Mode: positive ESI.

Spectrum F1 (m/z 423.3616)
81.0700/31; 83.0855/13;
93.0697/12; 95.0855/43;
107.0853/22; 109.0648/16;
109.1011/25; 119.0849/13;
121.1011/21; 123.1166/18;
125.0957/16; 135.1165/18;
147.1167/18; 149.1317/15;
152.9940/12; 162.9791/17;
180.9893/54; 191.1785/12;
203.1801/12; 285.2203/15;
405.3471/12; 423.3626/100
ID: Ion formula C30H47O+; adduct and structure open. Observed at 8.8 min.
Peak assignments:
81.0700 C6H9+
83.0855 C6H11+
93.0697 C7H9+
95.0855 C7H11+
107.0853 C8H11+
109.0648 C7H9O+
109.1011 C8H13+
119.0849 C9H11+
121.1011 C9H13+
123.1166 C9H15+
125.0957 C8H13O+
135.1165 C10H15+
147.1167 C11H15+
149.1317 C11H17+
191.1785 C14H23+
203.1801 C15H23+
285.2203 C20H29O+
423.3626 C30H47O+ (precursor)

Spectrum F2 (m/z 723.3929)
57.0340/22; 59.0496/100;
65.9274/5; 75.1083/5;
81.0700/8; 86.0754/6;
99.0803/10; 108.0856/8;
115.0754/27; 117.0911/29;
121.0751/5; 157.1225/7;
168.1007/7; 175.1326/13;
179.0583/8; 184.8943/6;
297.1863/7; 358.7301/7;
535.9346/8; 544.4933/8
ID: Small ions: 157.1225 C9H17O2+, 117.0911 C6H13O2+, 115.0754 C6H11O2+, 99.0803 C6H11O+, 81.0700 C6H9+, 59.0496 C3H7O+, 57.0340 C3H5O+. Observed at 9.0 min.

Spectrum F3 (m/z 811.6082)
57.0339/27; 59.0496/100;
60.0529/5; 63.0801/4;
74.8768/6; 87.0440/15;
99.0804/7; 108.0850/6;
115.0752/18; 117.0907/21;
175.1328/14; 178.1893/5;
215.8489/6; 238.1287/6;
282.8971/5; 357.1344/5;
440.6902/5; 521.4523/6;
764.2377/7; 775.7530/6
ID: Small ions: 117.0907 C6H13O2+, 115.0752 C6H11O2+, 99.0804 C6H11O+, 87.0440 C4H7O2+, 59.0496 C3H7O+, 57.0339 C3H5O+. Observed at 9.5 min.

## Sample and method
Instrument: Q Exactive
Sample: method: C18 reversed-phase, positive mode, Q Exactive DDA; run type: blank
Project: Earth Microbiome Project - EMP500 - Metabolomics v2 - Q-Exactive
